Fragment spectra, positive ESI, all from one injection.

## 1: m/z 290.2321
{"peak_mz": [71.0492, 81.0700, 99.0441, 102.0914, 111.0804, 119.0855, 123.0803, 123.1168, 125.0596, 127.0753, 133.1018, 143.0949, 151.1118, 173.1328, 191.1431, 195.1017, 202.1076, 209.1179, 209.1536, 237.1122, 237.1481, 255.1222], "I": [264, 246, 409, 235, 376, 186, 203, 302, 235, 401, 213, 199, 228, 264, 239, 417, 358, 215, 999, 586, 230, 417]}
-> Ion formula probably C15H32NO4+. Estimated probability 0.61. Observed at 2.2 min.
Peak assignments: 209.1536 C13H21O2+ loss of C2H11NO2; 191.1431 C13H19O+ loss of C2H13NO3; 173.1328 C13H17+; 151.1118 C10H15O+; 127.0753 C7H11O2+; 125.0596 C7H9O2+; 123.1168 C9H15+; 119.0855 C9H11+; 111.0804 C7H11O+; 99.0441 C5H7O2+; 81.0700 C6H9+; 71.0492 C4H7O+

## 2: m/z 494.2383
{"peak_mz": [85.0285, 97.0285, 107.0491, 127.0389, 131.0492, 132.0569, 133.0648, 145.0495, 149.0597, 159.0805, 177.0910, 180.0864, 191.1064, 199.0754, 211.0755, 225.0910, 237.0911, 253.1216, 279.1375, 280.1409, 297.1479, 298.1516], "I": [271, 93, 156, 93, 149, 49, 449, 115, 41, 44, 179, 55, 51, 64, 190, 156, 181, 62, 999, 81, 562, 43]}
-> Ion C25H36NO9+, likely [M+NH4]+ of C25H32O9; structure open. Estimated probability 0.98. Observed at 2.2 min.
Peak assignments: 297.1479 C19H21O3+; 253.1216 C17H17O2+; 237.0911 C16H13O2+; 225.0910 C15H13O2+; 211.0755 C14H11O2+; 199.0754 C13H11O2+; 191.1064 C12H15O2+; 180.0864 C6H14NO5+; 177.0910 C11H13O2+; 159.0805 C11H11O+; 149.0597 C9H9O2+; 145.0495 C6H9O4+; 133.0648 C9H9O+; 131.0492 C9H7O+; 127.0389 C6H7O3+; 107.0491 C7H7O+; 97.0285 C5H5O2+; 85.0285 C4H5O2+
Chance of each structure for C25H32O9 [M+NH4]+: OCC1OC(Oc2ccc3cc2Oc2ccc(cc2)CCC(O)CC(O)CC3)C(O)C(O)C1O (in silico), p=10%; not listed, p=90%

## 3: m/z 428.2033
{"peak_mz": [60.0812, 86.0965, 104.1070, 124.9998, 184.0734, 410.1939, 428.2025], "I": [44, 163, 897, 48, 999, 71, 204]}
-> Probably LPC 9:1;O2, C17H34NO9P, as [M+H]+. Estimated probability 0.78. Observed at 2.2 min.
Peak assignments: 428.2025 C17H35NO9P+ (precursor); 410.1939 C17H33NO8P+ loss of H2O; 184.0734 C5H15NO4P+; 124.9998 C2H6O4P+; 104.1070 C5H14NO+; 86.0965 C5H12N+; 60.0812 C3H10N+

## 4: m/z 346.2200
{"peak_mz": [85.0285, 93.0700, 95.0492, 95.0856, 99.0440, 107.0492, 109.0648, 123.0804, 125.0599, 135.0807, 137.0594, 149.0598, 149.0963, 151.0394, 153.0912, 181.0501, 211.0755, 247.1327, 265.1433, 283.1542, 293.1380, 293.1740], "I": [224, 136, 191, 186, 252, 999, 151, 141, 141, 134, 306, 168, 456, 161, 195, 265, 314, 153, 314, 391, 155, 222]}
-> Ion formula probably C17H32NO6+. This scan alone may not settle the call. Estimated probability 0.64. Observed at 2.2 min.
Peak assignments: 293.1740 C17H25O4+ loss of 2 H2O + NH3; 283.1542 C15H23O5+ loss of C2H9NO; 265.1433 C15H21O4+ loss of C2H11NO2; 247.1327 C15H19O3+ loss of C2H13NO3; 181.0501 C9H9O4+; 153.0912 C9H13O2+; 151.0394 C8H7O3+; 149.0963 C10H13O+; 149.0598 C9H9O2+; 137.0594 C8H9O2+; 135.0807 C9H11O+; 125.0599 C7H9O2+; 109.0648 C7H9O+; 107.0492 C7H7O+; 99.0440 C5H7O2+; 95.0856 C7H11+; 95.0492 C6H7O+; 93.0700 C7H9+; 85.0285 C4H5O2+

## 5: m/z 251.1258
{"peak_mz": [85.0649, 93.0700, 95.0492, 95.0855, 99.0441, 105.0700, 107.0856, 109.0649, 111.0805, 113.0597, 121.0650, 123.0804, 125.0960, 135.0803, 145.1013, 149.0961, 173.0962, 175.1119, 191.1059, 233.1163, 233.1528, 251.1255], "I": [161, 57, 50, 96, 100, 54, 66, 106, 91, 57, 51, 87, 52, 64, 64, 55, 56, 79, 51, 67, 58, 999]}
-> Ion formula probably C12H20NaO4+. Estimated probability 0.63. Observed at 2.2 min.
Peak assignments: 251.1255 C12H20NaO4+ (precursor); 233.1163 C12H18NaO3+ loss of H2O; 191.1059 C12H15O2+ loss of H5NaO2; 175.1119 C12H15O+ loss of H5NaO3; 173.0962 C12H13O+ loss of H7NaO3; 149.0961 C10H13O+; 145.1013 C11H13+; 135.0803 C9H11O+; 121.0650 C8H9O+; 113.0597 C6H9O2+; 111.0805 C7H11O+; 109.0649 C7H9O+; 107.0856 C8H11+; 105.0700 C8H9+; 99.0441 C5H7O2+; 95.0855 C7H11+; 95.0492 C6H7O+; 93.0700 C7H9+; 85.0649 C5H9O+

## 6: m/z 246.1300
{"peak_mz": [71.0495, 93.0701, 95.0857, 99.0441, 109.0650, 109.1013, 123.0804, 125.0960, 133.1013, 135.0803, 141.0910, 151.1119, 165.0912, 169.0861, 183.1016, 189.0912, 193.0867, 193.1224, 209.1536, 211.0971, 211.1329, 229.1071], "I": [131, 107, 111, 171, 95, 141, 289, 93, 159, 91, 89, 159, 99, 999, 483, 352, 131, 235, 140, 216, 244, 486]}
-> Small ions: 109.1013 C8H13+, 95.0857 C7H11+, 93.0701 C7H9+. No formula scored well. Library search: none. Observed at 2.2 min.

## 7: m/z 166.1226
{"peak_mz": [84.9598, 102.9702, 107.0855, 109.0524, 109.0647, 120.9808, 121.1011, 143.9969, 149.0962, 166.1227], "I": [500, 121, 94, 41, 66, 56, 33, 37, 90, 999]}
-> Ion formula C10H16NO+; adduct and structure open. Observed at 2.3 min.

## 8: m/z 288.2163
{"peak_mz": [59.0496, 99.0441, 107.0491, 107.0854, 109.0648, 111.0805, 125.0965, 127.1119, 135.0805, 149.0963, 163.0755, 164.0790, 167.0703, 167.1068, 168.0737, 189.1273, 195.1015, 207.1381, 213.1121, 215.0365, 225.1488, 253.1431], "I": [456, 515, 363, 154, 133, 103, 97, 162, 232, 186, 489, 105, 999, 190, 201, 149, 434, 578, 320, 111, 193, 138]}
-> Ion C15H30NO4+, likely [M+NH4]+ of C15H26O4; structure open. This scan alone may not settle the call. Estimated probability 0.75. Observed at 2.3 min.
Peak assignments: 225.1488 C13H21O3+ loss of C2H9NO; 207.1381 C13H19O2+ loss of C2H11NO2; 189.1273 C13H17O+ loss of C2H13NO3; 149.0963 C10H13O+; 135.0805 C9H11O+; 127.1119 C8H15O+; 111.0805 C7H11O+; 109.0648 C7H9O+; 107.0854 C8H11+; 107.0491 C7H7O+; 99.0441 C5H7O2+; 59.0496 C3H7O+

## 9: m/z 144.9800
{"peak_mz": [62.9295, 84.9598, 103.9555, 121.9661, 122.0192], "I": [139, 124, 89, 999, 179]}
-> Reads as inorganic or metal-containing ion. Estimated probability 0.80. Observed at 2.3 min.

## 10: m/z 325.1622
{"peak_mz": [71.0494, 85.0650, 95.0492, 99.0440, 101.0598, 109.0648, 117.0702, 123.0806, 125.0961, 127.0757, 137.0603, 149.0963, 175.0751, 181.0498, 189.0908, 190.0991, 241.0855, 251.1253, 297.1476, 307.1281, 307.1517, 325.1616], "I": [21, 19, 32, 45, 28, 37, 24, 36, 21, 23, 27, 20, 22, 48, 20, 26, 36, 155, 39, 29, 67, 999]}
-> Ion C15H26NaO6+, likely [M+Na]+ of C15H26O6; structure open. Estimated probability 0.74. Observed at 2.3 min.
Peak assignments: 325.1616 C15H26NaO6+ (precursor); 307.1517 C15H24NaO5+ loss of H2O; 251.1253 C12H20NaO4+ loss of C3H6O2; 190.0991 C12H14O2+•; 189.0908 C12H13O2+; 175.0751 C11H11O2+; 149.0963 C10H13O+; 137.0603 C8H9O2+; 127.0757 C7H11O2+; 117.0702 C9H9+; 109.0648 C7H9O+; 101.0598 C5H9O2+; 99.0440 C5H7O2+; 95.0492 C6H7O+; 85.0650 C5H9O+; 71.0494 C4H7O+

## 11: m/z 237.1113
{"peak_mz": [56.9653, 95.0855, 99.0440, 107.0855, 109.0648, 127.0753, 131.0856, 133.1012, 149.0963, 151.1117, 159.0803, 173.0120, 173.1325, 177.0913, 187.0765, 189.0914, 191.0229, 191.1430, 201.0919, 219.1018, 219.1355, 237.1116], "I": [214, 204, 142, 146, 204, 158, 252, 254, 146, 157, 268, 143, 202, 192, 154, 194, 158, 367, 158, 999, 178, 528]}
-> Ion C13H17O4+, likely [M+H]+ of C13H16O4; structure open. Estimated probability 0.84. Observed at 2.3 min.
Peak assignments: 237.1116 C13H17O4+ (precursor); 219.1018 C13H15O3+ loss of H2O; 201.0919 C13H13O2+ loss of 2 H2O; 189.0914 C12H13O2+ loss of CH4O2; 187.0765 C12H11O2+ loss of CH6O2; 177.0913 C11H13O2+ loss of C2H4O2; 159.0803 C11H11O+ loss of C2H6O3; 151.1117 C10H15O+ loss of C3H2O3; 149.0963 C10H13O+ loss of C3H4O3; 131.0856 C10H11+; 127.0753 C7H11O2+; 109.0648 C7H9O+; 107.0855 C8H11+; 99.0440 C5H7O2+; 95.0855 C7H11+
Chance of each structure for C13H16O4 [M+H]+: CC12CCC(=O)C(CCC(=O)O)=C1CCC2=O, p=13%; not listed, p=87%

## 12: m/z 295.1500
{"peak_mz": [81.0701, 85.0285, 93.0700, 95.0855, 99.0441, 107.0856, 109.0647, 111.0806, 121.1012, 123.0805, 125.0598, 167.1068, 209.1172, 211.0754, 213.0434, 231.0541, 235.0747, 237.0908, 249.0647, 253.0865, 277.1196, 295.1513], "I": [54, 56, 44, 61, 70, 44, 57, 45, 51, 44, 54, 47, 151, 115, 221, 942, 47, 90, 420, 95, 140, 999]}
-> Ion formula probably C14H24NaO5+. This scan alone may not settle the call. Some main peaks are unassigned, so the spectrum may be mixed. Observed at 2.3 min.

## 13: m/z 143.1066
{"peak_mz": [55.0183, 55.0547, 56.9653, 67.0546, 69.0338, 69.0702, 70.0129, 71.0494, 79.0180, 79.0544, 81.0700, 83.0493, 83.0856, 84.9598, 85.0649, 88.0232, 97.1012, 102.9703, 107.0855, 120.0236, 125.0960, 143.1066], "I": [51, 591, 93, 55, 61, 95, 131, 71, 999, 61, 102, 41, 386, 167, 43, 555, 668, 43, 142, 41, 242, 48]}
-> Ion formula C8H15O2+; adduct and structure open. May be an in-source fragment. Estimated probability 1.00. Observed at 2.3 min.
Peak assignments: 143.1066 C8H15O2+ (precursor); 107.0855 C8H11+ loss of 2 H2O; 97.1012 C7H13+ loss of CH2O2; 85.0649 C5H9O+ loss of C3H6O; 83.0856 C6H11+ loss of C2H4O2; 83.0493 C5H7O+ loss of C3H8O; 81.0700 C6H9+ loss of C2H6O2; 79.0544 C6H7+ loss of C2H8O2; 71.0494 C4H7O+ loss of C4H8O; 69.0702 C5H9+ loss of C3H6O2; 69.0338 C4H5O+ loss of C4H10O; 67.0546 C5H7+ loss of C3H8O2; 55.0547 C4H7+ loss of C4H8O2; 55.0183 C3H3O+ loss of C5H12O

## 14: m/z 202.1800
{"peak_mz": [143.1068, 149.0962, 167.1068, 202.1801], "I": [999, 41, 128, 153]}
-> Likely Hexanoylcholine, CCCCCC(=O)OCC[N+](C)(C)C (C11H24NO2, [M]+). Class: Organonitrogen compounds. Estimated probability 0.72. Observed at 2.4 min.
Peak assignments: 202.1801 C11H24NO2+ (precursor); 143.1068 C8H15O2+ (*CCOC(=O)CCCCC)
Chance of each structure for C11H24NO2 [M]+: Hexanoylcholine, CCCCCC(=O)OCC[N+](C)(C)C, p=72%; not listed, p=28%

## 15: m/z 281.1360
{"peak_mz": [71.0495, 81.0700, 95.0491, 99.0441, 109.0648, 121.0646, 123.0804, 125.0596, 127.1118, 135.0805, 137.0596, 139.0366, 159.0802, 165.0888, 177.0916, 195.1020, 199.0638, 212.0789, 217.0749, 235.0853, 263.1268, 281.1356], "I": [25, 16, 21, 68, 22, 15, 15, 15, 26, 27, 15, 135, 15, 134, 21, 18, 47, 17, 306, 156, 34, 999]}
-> Ion formula probably C13H22NaO5+. This ion alone may not settle the call. Observed at 2.4 min.

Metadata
Sample origin: Homo sapiens
Mass spectrometer: Q Exactive
Study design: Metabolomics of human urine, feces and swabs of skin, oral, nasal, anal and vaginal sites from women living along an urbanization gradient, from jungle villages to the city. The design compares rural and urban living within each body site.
Clinical group: healthy
Material: arm skin
Method: C18 positive ESI, Q Exactive
Extract: ethanol-water (9:1)
Project: Amerindians UrbanizationGradient
